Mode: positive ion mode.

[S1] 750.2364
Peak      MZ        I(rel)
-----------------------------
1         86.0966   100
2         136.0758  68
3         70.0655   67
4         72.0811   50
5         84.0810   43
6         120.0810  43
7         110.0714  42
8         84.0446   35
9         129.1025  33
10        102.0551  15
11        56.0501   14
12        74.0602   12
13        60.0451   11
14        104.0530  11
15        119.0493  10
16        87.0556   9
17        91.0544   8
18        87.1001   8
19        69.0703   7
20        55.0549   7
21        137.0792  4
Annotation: Low-mass fragments fit 136.0758 C8H10NO+, 86.0966 C5H12N+, 84.0810 C5H10N+, 72.0811 C4H10N+, 70.0655 C4H8N+. Ranked ion formulas (unconfirmed): C34H44N3O12S2+ (score 0.11, explains 97%). Eluted at 272 s.

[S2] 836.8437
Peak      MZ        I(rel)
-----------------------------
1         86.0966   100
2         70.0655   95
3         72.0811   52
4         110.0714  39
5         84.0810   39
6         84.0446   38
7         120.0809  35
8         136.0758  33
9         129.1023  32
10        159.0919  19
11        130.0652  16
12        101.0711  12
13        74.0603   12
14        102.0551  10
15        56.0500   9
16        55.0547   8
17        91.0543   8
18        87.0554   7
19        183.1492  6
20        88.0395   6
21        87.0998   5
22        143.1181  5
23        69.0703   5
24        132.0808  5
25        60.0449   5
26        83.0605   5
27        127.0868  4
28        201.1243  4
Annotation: Low-mass fragments fit 110.0714 C5H8N3+, 86.0966 C5H12N+, 84.0810 C5H10N+, 72.0811 C4H10N+, 70.0655 C4H8N+. Eluted at 279 s.

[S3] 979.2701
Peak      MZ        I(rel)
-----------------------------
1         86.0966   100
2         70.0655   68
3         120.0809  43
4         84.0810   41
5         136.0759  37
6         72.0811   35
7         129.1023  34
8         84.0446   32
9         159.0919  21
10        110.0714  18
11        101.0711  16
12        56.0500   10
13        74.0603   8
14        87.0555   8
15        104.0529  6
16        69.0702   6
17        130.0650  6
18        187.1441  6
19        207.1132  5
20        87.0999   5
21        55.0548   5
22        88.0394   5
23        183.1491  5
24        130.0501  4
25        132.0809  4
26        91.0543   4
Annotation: Low-mass fragments fit 136.0759 C8H10NO+, 120.0809 C8H10N+, 86.0966 C5H12N+, 84.0810 C5H10N+, 70.0655 C4H8N+. Eluted at 279 s.

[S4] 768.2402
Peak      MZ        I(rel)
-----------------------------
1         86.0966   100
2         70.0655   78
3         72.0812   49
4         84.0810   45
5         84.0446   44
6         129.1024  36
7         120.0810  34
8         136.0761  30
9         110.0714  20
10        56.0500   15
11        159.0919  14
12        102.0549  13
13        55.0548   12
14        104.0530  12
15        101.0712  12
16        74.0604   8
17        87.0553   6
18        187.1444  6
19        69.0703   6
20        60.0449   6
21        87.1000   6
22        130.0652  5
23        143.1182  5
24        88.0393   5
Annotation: Low-mass fragments fit 86.0966 C5H12N+, 84.0810 C5H10N+, 84.0446 C4H6NO+, 72.0812 C4H10N+, 70.0655 C4H8N+. Eluted at 280 s.

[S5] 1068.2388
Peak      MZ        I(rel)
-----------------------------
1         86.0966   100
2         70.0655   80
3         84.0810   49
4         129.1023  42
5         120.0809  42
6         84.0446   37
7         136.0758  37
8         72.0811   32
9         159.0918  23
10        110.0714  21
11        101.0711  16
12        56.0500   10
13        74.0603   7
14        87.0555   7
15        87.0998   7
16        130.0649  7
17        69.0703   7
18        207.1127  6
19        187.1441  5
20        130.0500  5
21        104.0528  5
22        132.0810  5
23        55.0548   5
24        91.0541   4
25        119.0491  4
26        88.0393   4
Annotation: Low-mass fragments fit 129.1023 C6H13N2O+, 120.0809 C8H10N+, 86.0966 C5H12N+, 84.0810 C5H10N+, 70.0655 C4H8N+. Eluted at 280 s.

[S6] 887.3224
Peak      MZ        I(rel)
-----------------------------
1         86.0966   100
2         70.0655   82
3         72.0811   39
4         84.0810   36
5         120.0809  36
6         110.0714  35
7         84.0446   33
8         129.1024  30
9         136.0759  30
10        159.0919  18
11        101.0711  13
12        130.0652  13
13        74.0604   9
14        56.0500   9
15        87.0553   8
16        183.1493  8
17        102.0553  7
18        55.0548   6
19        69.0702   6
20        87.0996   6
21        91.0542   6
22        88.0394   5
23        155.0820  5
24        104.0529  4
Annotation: Low-mass fragments fit 120.0809 C8H10N+, 86.0966 C5H12N+, 84.0810 C5H10N+, 72.0811 C4H10N+, 70.0655 C4H8N+. Eluted at 281 s.

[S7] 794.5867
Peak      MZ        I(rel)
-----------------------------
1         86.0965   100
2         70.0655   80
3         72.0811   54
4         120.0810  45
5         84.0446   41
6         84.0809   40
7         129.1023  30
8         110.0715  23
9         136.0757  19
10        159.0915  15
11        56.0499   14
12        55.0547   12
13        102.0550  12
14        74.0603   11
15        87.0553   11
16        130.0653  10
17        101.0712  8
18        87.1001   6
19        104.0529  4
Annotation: Low-mass fragments fit 120.0810 C8H10N+, 86.0965 C5H12N+, 84.0446 C4H6NO+, 72.0811 C4H10N+, 70.0655 C4H8N+. Eluted at 283 s.

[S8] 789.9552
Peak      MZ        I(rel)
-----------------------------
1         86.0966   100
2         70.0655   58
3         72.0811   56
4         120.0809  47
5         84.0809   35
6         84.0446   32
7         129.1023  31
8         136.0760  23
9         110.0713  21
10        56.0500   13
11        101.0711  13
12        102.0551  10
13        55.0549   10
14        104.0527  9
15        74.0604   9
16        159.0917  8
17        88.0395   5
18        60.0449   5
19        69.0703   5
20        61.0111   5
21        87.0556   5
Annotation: Low-mass fragments fit 120.0809 C8H10N+, 86.0966 C5H12N+, 84.0809 C5H10N+, 72.0811 C4H10N+, 70.0655 C4H8N+. Eluted at 283 s.

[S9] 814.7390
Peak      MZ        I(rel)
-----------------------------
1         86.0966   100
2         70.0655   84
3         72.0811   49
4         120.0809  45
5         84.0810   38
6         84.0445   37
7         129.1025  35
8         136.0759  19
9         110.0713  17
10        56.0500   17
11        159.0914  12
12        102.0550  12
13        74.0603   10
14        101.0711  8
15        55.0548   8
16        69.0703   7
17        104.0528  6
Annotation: Low-mass fragments fit 120.0809 C8H10N+, 86.0966 C5H12N+, 84.0810 C5H10N+, 72.0811 C4H10N+, 70.0655 C4H8N+. Eluted at 298 s.

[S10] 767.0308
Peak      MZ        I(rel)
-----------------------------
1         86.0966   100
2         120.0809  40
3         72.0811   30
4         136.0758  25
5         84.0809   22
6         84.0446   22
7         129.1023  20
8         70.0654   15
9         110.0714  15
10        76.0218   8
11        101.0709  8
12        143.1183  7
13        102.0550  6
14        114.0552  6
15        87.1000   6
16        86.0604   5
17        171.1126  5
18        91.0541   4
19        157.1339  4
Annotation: Low-mass fragments fit 136.0758 C8H10NO+, 120.0809 C8H10N+, 86.0966 C5H12N+, 84.0809 C5H10N+, 72.0811 C4H10N+. Eluted at 303 s.

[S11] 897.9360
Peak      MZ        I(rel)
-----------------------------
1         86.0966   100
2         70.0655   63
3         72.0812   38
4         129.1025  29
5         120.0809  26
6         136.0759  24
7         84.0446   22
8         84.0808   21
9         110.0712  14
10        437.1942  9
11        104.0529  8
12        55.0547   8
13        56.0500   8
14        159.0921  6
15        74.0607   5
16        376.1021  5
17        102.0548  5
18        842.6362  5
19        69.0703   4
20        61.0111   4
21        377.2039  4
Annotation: Low-mass fragments fit 129.1025 C6H13N2O+, 120.0809 C8H10N+, 86.0966 C5H12N+, 72.0812 C4H10N+, 70.0655 C4H8N+. Eluted at 331 s.

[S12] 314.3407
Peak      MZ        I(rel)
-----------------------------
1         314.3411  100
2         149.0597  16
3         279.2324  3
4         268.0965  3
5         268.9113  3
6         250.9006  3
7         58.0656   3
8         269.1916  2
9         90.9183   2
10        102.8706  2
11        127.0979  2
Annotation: Low-mass fragments fit 58.0656 C3H8N+. Eluted at 342 s.

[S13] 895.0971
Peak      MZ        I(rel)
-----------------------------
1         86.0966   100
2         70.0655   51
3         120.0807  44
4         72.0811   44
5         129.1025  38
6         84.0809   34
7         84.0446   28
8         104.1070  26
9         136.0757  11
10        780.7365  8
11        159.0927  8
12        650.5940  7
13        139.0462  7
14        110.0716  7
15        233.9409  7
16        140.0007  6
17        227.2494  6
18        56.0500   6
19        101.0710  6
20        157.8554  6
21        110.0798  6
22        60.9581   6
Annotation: Low-mass fragments fit 129.1025 C6H13N2O+, 120.0807 C8H10N+, 86.0966 C5H12N+, 72.0811 C4H10N+, 70.0655 C4H8N+. Eluted at 347 s.

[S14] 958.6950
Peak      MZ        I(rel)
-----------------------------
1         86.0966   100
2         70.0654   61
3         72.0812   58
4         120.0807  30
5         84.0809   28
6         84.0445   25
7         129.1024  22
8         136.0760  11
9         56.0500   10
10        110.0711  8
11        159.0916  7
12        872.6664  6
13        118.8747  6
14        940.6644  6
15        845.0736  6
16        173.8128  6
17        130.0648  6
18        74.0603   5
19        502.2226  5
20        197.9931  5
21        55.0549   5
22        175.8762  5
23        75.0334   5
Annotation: Low-mass fragments fit 120.0807 C8H10N+, 86.0966 C5H12N+, 84.0809 C5H10N+, 72.0812 C4H10N+, 70.0654 C4H8N+. Eluted at 352 s.

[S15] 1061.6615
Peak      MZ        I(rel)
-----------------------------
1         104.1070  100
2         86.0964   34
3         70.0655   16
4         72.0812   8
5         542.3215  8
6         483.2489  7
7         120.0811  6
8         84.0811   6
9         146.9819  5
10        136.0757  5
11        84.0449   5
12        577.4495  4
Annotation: Low-mass fragments fit 120.0811 C8H10N+, 104.1070 C5H14NO+, 86.0964 C5H12N+, 72.0812 C4H10N+, 70.0655 C4H8N+. Eluted at 363 s.

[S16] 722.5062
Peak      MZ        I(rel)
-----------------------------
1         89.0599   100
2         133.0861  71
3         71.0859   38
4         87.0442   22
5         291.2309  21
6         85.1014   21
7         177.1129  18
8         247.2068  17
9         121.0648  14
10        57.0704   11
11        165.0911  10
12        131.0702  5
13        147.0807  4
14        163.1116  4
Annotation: [M+NH4]+ of C37H68O12; a weak lead is CCCCCCCCCc1ccc(OCCOCCOCCOCCOCCOCCOCCOCCOCCOCCOCCO)cc1 or something close to it. Likely class: Phenol ethers. Confidence 0.53. Eluted at 408 s.
Chance of each structure for C37H68O12 [M+NH4]+: 37% CCCCCCCCCc1ccc(OCCOCCOCCOCCOCCOCCOCCOCCOCCOCCOCCO)cc1; 11% CCCCCCC(C)(C)c1ccc(OCCOCCOCCOCCOCCOCCOCCOCCOCCOCCOCCO)cc1; 6% CCC(C)CCC(CC)c1ccc(OCCOCCOCCOCCOCCOCCOCCOCCOCCOCCOCCO)cc1; 46% something else

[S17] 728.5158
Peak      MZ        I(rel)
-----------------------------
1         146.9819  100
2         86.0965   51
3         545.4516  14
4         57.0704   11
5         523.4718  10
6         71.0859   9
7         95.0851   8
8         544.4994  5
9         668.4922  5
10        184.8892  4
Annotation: Low-mass fragments fit 95.0851 C7H11+, 86.0965 C5H12N+, 71.0859 C5H11+, 57.0704 C4H9+. Eluted at 527 s.
